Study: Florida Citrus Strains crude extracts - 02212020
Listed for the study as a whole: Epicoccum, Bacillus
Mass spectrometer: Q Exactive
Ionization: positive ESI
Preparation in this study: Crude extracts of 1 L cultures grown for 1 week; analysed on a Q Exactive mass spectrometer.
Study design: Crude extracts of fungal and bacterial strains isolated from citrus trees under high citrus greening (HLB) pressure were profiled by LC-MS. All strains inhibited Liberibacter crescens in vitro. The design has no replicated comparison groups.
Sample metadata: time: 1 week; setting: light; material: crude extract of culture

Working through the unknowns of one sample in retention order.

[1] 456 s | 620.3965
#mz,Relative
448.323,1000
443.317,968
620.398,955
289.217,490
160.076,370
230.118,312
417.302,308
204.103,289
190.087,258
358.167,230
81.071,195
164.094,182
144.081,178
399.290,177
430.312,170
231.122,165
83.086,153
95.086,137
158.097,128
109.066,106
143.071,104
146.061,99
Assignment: Candidate ion formulas, none certain: C38H54NO6+, score 0.89. Under C38H54NO6+: fragments: 448.323 C30H42NO2+, 443.317 C28H43O4+, 289.217 C19H29O2+, 160.076 C10H10NO+. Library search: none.

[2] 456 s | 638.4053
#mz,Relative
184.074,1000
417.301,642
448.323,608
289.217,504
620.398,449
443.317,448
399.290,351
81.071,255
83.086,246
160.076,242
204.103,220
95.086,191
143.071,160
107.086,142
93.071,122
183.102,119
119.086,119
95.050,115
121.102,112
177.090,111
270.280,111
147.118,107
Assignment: Candidate ion formulas, none certain: C31H61NO10P+, score 0.71; C38H56NO7+, score 0.29. If right, neutral C31H60NO10P, [M+H]+. Under C31H61NO10P+: assigned ions: 620.398 C31H59NO9P+, 448.323 C23H47NO5P+, 289.217 C19H29O2+, 184.074 C5H15NO4P+. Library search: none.

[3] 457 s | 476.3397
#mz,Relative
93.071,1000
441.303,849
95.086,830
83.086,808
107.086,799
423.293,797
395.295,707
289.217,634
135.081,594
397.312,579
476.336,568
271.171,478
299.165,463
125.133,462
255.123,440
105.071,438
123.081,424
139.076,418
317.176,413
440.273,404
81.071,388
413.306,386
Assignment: Losses from the precursor: H2O + NH3 to 441.303. Small ions: 135.081 C9H11O+, 125.133 C9H17+, 123.081 C8H11O+, 107.086 C8H11+, 105.071 C8H9+, 95.086 C7H11+, 93.071 C7H9+, 83.086 C6H11+. Candidate ion formulas, none certain: C28H46NO5+, score 0.73. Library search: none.

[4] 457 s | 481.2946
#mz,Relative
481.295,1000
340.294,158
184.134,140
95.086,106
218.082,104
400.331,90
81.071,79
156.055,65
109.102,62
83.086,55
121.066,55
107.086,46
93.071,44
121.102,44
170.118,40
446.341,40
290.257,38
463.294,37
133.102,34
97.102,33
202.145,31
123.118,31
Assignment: Ion formula probably C28H42NaO5+. Another ion of the same compound would help confirm this.

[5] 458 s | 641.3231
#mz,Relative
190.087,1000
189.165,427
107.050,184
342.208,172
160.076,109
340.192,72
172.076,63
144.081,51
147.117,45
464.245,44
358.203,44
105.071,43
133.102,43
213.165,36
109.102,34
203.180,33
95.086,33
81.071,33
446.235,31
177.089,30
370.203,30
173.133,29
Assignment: Small ions: 144.081 C10H10N+, 107.050 C7H7O+. Candidate ion formulas, none certain: C38H45N2O7+, score 0.09. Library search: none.

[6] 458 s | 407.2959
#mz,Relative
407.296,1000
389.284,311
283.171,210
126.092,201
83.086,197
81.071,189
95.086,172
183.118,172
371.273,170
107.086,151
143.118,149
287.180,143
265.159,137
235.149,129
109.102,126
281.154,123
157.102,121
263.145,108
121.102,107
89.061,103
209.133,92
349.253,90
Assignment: Ion formula probably C28H39O2+.

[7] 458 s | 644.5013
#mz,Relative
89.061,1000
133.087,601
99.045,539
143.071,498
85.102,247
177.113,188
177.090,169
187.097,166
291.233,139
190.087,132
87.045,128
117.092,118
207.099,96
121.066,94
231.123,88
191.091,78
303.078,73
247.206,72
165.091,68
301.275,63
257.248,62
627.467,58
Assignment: Small ions: 143.071 C7H11O3+, 133.087 C6H13O3+, 121.066 C8H9O+, 117.092 C6H13O2+, 99.045 C5H7O2+, 89.061 C4H9O2+, 87.045 C4H7O2+, 85.102 C6H13+. Possible markers: 133.087 (polyethylene glycol unit), 89.061 (polyethylene glycol unit). No confident formula. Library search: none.

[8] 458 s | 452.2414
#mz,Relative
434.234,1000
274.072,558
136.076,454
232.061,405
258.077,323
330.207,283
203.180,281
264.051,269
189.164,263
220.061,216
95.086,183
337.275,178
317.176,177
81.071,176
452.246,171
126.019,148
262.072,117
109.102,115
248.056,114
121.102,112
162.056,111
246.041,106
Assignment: Small ions: 136.076 C8H10NO+, 126.019 C5H4NO3+, 121.102 C9H13+, 109.102 C8H13+, 95.086 C7H11+, 81.071 C6H9+. Possible markers: 136.076 (tyrosine immonium). Candidate ion formulas, none certain: C25H35NNaO5+, score 0.16. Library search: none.

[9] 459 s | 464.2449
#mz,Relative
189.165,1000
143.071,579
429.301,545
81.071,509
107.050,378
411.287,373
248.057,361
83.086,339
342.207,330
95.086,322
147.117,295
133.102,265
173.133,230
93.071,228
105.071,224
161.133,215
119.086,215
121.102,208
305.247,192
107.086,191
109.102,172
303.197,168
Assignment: Small ions: 173.133 C13H17+, 147.117 C11H15+, 143.071 C7H11O3+, 133.102 C10H13+, 107.050 C7H7O+, 95.086 C7H11+, 83.086 C6H11+, 81.071 C6H9+. No confident formula. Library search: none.

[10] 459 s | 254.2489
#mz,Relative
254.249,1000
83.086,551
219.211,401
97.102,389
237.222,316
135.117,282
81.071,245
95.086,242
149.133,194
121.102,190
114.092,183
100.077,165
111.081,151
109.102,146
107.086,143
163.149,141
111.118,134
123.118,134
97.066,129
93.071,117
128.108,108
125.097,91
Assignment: Losses from the precursor: NH3 to 237.222, H2O + NH3 to 219.211. Ion C16H32NO+, likely [M+H]+ of C16H31NO; structure open. Likely class: Fatty Acyls.

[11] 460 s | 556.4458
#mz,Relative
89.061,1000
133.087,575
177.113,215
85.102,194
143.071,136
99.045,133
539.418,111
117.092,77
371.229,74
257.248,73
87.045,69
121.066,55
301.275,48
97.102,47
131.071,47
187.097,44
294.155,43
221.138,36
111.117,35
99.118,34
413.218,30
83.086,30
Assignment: Tentatively Octaethylene glycol monododecyl ether, CCCCCCCCCCCCOCCOCCOCCOCCOCCOCCOCCOCCO or a related isomer (C28H58O9, [M+NH4]+).
Structure candidates for C28H58O9 [M+NH4]+, most likely first: 0.38 Octaethylene glycol monododecyl ether, CCCCCCCCCCCCOCCOCCOCCOCCOCCOCCOCCOCCO; 0.62 something else

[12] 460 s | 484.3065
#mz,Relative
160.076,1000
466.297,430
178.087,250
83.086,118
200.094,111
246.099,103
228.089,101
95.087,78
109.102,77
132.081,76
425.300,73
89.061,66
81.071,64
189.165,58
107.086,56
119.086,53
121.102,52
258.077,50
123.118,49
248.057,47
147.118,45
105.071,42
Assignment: Losses from the precursor: H2O to 466.297. Small ions: 132.081 C9H10N+, 119.086 C9H11+, 109.102 C8H13+, 107.086 C8H11+, 95.087 C7H11+, 89.061 C4H9O2+, 83.086 C6H11+, 81.071 C6H9+. Candidate ion formulas, none certain: C22H47NO8P+, score 0.36. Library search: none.

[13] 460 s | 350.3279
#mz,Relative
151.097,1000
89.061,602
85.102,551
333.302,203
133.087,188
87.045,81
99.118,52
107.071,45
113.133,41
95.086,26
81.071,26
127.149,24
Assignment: Losses from the precursor: NH3 to 333.302. Assigned ions: 333.302 C19H41O4+, 151.097 C6H15O4+, 107.071 C4H11O3+, 99.118 C7H15+, 87.045 C4H7O2+, 85.102 C6H13+. Tentatively 2-[2-(2-tridecoxyethoxy)ethoxy]ethanol, CCCCCCCCCCCCCOCCOCCOCCO or a related isomer (C19H40O4, [M+NH4]+). Likely class: Organooxygen compounds.
Structure candidates for C19H40O4 [M+NH4]+, most likely first: 0.57 2-[2-(2-tridecoxyethoxy)ethoxy]ethanol, CCCCCCCCCCCCCOCCOCCOCCO; 0.43 something else

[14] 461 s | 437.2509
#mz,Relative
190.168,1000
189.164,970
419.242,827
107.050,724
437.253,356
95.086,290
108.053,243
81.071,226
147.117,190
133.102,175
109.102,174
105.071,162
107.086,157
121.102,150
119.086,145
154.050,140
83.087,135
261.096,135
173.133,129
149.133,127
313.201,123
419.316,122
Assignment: Losses from the precursor: H2O to 419.242. Small ions: 147.117 C11H15+, 133.102 C10H13+, 109.102 C8H13+, 107.086 C8H11+, 107.050 C7H7O+, 105.071 C8H9+, 95.086 C7H11+, 81.071 C6H9+. Candidate ion formulas, none certain: C19H37N2O9+, score 0.77. If right, neutral C19H36N2O9, [M+H]+. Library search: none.

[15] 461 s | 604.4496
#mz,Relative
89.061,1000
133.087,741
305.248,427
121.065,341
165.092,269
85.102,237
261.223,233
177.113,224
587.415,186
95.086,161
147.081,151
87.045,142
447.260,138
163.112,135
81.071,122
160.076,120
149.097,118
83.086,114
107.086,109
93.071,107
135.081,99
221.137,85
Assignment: Small ions: 149.097 C10H13O+, 133.087 C6H13O3+, 121.065 C8H9O+, 95.086 C7H11+, 89.061 C4H9O2+, 87.045 C4H7O2+, 85.102 C6H13+, 81.071 C6H9+. Possible markers: 133.087 (polyethylene glycol unit), 89.061 (polyethylene glycol unit). No confident formula. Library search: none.

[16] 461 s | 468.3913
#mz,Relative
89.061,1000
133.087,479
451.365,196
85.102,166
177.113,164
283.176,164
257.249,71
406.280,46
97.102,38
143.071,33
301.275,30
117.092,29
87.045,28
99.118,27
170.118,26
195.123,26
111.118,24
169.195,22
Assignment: Losses from the precursor: NH3 to 451.365. Ion C24H54NO7+, likely [M+NH4]+ of C24H50O7; structure open. Likely class: Organooxygen compounds.
Structure candidates for C24H50O7 [M+NH4]+, most likely first: 0.20 Hexaethylene glycol monododecyl ether, CCCCCCCCCCCCOCCOCCOCCOCCOCCOCCO; 0.05 CCCCCCCCCCC(C)OCCOCCOCCOCCOCCOCCO (in silico); 0.75 something else

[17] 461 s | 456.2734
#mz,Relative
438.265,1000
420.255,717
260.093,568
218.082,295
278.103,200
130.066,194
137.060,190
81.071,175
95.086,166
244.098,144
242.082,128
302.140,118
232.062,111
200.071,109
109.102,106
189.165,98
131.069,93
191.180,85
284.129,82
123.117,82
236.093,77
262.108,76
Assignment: Small ions: 130.066 C9H8N+, 123.117 C9H15+, 109.102 C8H13+, 95.086 C7H11+, 81.071 C6H9+. Possible markers: 130.066 (indole methylene). Candidate ion formulas, none certain: C25H39NNaO5+, score 0.23. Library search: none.

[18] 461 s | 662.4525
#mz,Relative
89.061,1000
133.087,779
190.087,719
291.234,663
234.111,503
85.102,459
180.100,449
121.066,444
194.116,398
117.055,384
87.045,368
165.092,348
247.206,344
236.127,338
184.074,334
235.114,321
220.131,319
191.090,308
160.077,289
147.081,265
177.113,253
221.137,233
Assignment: Small ions: 133.087 C6H13O3+, 121.066 C8H9O+, 117.055 C5H9O3+, 89.061 C4H9O2+, 87.045 C4H7O2+, 85.102 C6H13+. Possible markers: 133.087 (polyethylene glycol unit), 89.061 (polyethylene glycol unit). No confident formula. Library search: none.

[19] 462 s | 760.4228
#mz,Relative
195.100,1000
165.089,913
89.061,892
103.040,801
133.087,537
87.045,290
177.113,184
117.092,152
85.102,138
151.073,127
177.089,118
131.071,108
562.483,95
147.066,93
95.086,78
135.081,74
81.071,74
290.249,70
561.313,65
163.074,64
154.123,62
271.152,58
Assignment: Small ions: 147.066 C6H11O4+, 133.087 C6H13O3+, 131.071 C6H11O3+, 117.092 C6H13O2+, 103.040 C4H7O3+, 89.061 C4H9O2+, 87.045 C4H7O2+, 85.102 C6H13+. Possible markers: 133.087 (polyethylene glycol unit), 89.061 (polyethylene glycol unit). No confident formula. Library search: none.

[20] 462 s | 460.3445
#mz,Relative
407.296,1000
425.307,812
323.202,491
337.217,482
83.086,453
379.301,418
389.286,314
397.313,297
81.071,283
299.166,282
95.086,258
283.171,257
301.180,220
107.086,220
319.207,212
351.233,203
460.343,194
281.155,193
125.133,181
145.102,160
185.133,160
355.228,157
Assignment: Losses from the precursor: H2O + NH3 to 425.307. Ion formula probably C28H46NO4+.

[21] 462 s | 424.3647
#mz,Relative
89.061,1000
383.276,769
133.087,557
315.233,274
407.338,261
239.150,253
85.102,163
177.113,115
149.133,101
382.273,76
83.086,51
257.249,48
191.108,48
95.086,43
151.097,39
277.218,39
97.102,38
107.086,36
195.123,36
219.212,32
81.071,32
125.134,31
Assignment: Losses from the precursor: NH3 to 407.338. Fragments: 407.338 C22H47O6+, 239.150 C10H23O6+. [M+NH4]+ of C22H46O6; probably Laureth-5, CCCCCCCCCCCCOCCOCCOCCOCCOCCO or a near isomer.
Structure candidates for C22H46O6 [M+NH4]+, most likely first: 0.39 Laureth-5, CCCCCCCCCCCCOCCOCCOCCOCCOCCO; 0.61 something else

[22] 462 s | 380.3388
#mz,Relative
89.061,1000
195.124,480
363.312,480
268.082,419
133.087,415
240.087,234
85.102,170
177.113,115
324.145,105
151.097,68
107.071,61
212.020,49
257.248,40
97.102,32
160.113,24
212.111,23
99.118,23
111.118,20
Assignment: Losses from the precursor: NH3 to 363.312. [M+NH4]+ of C20H42O5; probably 3,6,9,12-Tetraoxatetracosan-1-ol, CCCCCCCCCCCCOCCOCCOCCOCCO or a near isomer.
Structure candidates for C20H42O5 [M+NH4]+, most likely first: 0.72 3,6,9,12-Tetraoxatetracosan-1-ol, CCCCCCCCCCCCOCCOCCOCCOCCO; 0.06 2-[2-[2-[2-(3-methylundecoxy)ethoxy]ethoxy]ethoxy]ethanol, CCCCCCCCC(C)CCOCCOCCOCCOCCO; 0.22 something else
